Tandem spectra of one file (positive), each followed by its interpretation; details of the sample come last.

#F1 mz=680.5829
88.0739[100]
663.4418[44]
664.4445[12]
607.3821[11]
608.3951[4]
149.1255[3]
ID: Tentative composition C41H78NO6+. A better scan would help confirm this. tR 19.7 min.

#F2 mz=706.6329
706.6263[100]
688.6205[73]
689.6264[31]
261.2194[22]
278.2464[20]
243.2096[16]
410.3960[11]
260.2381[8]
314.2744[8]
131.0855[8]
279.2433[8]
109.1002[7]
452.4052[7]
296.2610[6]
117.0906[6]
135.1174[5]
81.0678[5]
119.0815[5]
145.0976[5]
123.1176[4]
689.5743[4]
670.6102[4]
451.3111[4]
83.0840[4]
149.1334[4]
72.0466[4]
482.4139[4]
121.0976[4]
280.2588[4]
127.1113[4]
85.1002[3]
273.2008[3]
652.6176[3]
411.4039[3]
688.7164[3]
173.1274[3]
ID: Mass differences fit H2O to 688.6205. Low-mass fragments fit 131.0855 C10H11+, 119.0815 C4H11N2O2+, 117.0906 C6H13O2+, 109.1002 C8H13+. Tentative formulas, best first: C42H85NNaO5+ (score 0.13, explains 61%). tR 19.9 min.

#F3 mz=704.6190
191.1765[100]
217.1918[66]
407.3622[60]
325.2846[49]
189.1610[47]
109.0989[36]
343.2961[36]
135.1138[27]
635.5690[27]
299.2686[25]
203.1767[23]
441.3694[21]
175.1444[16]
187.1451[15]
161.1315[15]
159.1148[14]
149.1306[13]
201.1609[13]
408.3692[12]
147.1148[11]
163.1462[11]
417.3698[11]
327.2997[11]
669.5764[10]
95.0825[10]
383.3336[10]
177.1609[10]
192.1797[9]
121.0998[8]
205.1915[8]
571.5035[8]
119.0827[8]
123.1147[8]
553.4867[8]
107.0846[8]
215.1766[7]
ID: Low-mass fragments fit 161.1315 C12H17+, 107.0846 C8H11+. tR 19.6 min.

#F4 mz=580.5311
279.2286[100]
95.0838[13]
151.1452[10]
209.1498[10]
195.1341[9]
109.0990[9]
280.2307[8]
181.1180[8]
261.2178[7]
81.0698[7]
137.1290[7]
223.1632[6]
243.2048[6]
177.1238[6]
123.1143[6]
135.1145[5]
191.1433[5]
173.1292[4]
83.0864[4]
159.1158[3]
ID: Tentative composition C36H70NO4+. Another ion of the same compound would help confirm this. Some main peaks are unassigned, so the spectrum may be mixed. tR 19.7 min.

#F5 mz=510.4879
167.1054[100] (C10H15O2+)
121.1000[69]
475.4503[45] (C32H59O2+)
149.0948[27] (C10H13O+)
493.4610[9] (C32H61O3+)
93.0688[8] (C7H9+)
476.4536[7]
111.0424[6]
168.1090[5]
95.0474[5]
125.0583[5]
169.1211[5] (C10H17O2+)
122.1021[4]
139.1098[4]
131.0847[3]
ID: Tentative composition C32H64NO3+. A better scan would help confirm this. Estimated probability 0.81. tR 19.8 min.

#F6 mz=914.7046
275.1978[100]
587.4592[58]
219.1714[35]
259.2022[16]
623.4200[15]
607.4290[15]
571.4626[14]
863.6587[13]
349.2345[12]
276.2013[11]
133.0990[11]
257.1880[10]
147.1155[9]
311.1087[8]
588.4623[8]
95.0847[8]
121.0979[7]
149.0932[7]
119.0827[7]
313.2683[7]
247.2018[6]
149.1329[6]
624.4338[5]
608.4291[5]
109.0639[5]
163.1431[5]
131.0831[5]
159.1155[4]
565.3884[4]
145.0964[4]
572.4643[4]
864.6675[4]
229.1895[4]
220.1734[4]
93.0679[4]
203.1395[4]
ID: Low-mass fragments fit 149.1329 C11H17+, 95.0847 C7H11+. tR 19.7 min.

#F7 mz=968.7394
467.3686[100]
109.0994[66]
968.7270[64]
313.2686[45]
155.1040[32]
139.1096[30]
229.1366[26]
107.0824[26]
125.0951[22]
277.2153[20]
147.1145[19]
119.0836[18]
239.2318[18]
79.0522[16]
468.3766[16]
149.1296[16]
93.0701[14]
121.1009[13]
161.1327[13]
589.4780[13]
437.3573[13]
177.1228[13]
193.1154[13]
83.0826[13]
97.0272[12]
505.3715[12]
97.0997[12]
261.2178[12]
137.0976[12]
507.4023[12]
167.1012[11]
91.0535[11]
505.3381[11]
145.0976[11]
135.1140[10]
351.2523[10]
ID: Tentative composition C55H102NO12+. Some main peaks are unassigned, so the spectrum may be mixed. tR 19.6 min.

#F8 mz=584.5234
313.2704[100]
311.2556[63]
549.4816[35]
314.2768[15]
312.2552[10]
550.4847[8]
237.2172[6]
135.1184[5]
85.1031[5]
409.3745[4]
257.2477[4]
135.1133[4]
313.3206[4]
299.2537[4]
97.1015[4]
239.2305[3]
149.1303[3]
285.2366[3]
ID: Tentative composition C35H70NO5+. A better scan would help confirm this. Some main peaks are unassigned, so the spectrum may be mixed. tR 19.7 min.

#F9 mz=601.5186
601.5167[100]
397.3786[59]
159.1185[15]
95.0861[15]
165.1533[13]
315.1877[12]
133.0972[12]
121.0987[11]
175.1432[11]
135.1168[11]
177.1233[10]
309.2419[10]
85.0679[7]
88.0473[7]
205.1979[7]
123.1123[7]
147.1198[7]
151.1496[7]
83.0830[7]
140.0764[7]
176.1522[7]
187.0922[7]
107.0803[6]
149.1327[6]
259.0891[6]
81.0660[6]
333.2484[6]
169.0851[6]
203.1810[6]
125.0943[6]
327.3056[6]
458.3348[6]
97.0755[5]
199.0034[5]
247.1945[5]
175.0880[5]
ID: Tentative composition C39H69O4+. The call may need more than this one scan. Some main peaks are unassigned, so the spectrum may be mixed. tR 19.8 min.

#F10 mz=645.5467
165.0912[100] (C10H13O2+)
627.5352[31] (C41H71O4+)
427.3610[21]
205.1215[19] (C13H17O2+)
628.5503[7]
166.0955[6]
397.3854[6]
177.0930[5]
203.1068[4] (C13H15O2+)
109.0992[4]
206.1237[4]
428.3680[4]
610.4946[3]
191.1070[3]
ID: Tentative composition C41H73O5+. tR 19.9 min.

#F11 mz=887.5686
887.5688[100] (C55H75N4O6+ (precursor))
575.2656[28] (C35H35N4O4+)
609.2589[9]
576.2763[8]
575.3365[5]
549.2705[4] (C30H37N4O6+)
869.5444[4]
593.2687[3]
515.2396[3]
157.1234[3]
109.0988[2]
175.1325[2] (C9H19O3+)
610.2749[2]
611.2502[2]
592.2724[2]
573.5005[2] (C41H65O+)
104.0906[2]
577.2900[2]
609.4396[2] (C41H57N2O2+)
241.1914[2] (C13H25N2O2+)
534.4962[1] (C33H64N3O2+)
116.9415[1]
274.1931[1]
97.0996[1]
625.4932[1] (C39H65N2O4+)
261.2357[1]
291.2039[1]
311.2852[1]
399.3368[1] (C26H43N2O+)
125.0995[1]
173.0825[1] (C9H9N4+)
231.2137[1]
382.1891[1] (C25H24N3O+)
516.3124[1]
97.0271[1]
117.0963[1]
ID: Tentative composition C55H75N4O6+. Class: Tetrapyrroles and derivatives. Estimated probability 0.57. tR 19.9 min.
Candidates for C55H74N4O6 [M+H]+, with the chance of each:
- C=CC1=C(C)c2cc3[nH]c(c4c5[nH]c(cc6nc(cc1n2)C(CO)=C6CC)c(C)c5C(O)=C4C(=O)OC)C(CCC(=O)OCC=C(C)CCCC(C)CCCC(C)CCCC(C)C)C3C, p=0.10
- C=Cc1c(C)c2cc3nc(c4c5[nH]c(cc6nc(cc1[nH]2)C(C)=C6CC)c(C)c5=C(O)C4C(=O)OC)C(CCC(=O)OCC1OC1(C)CCCC(C)CCCC(C)CCCC(C)C)C=3C (in silico), p=0.04
- something else, p=0.86

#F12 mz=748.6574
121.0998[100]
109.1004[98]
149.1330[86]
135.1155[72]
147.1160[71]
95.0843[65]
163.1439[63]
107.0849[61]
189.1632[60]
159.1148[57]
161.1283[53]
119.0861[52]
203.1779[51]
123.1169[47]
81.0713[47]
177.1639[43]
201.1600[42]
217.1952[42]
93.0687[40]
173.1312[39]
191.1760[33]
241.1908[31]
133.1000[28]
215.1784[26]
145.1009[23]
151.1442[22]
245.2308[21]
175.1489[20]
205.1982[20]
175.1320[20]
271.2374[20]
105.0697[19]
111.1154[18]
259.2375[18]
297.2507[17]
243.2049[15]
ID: Low-mass fragments fit 173.1312 C13H17+, 163.1439 C7H19N2O2+, 161.1283 C7H17N2O2+, 147.1160 C11H15+, 145.1009 C11H13+, 123.1169 C9H15+, 109.1004 C8H13+, 107.0849 C8H11+, 105.0697 C8H9+. tR 19.9 min.

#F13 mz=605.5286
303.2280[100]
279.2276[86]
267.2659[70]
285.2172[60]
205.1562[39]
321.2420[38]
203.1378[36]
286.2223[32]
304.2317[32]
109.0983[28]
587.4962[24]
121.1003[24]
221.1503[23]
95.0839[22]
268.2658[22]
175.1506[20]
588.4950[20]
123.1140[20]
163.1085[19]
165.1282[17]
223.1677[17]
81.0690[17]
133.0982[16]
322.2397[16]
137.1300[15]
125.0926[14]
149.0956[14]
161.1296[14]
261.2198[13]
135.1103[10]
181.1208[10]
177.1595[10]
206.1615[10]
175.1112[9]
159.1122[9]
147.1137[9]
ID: Low-mass fragments fit 149.0956 C10H13O+, 81.0690 C6H9+. tR 19.7 min.

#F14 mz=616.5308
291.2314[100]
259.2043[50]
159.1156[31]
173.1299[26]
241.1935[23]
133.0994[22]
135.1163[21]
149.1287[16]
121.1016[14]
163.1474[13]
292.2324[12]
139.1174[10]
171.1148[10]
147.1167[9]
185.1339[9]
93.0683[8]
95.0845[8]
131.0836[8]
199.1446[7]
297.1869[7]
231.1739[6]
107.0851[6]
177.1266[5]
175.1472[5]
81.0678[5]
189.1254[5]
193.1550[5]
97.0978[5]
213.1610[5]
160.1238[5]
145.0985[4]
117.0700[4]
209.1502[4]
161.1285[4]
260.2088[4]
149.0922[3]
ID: Low-mass fragments fit 163.1474 C12H19+, 147.1167 C11H15+, 135.1163 C10H15+, 107.0851 C8H11+. tR 19.9 min.

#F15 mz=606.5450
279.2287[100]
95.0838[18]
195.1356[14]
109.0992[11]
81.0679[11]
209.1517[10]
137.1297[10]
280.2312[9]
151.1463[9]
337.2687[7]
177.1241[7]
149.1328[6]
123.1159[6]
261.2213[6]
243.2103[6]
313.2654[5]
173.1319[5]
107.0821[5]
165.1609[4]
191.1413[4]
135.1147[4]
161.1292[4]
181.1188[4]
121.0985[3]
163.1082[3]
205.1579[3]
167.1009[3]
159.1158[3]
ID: Low-mass fragments fit 149.1328 C11H17+, 123.1159 C9H15+. tR 19.8 min.

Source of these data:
Organism: Euphorbia segetalis
Acquired on: Maxis II q-TOF
Preparation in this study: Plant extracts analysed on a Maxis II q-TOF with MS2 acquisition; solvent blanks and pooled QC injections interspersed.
Project: Various plant parts
Keywords: Euphorbia, LC-MS
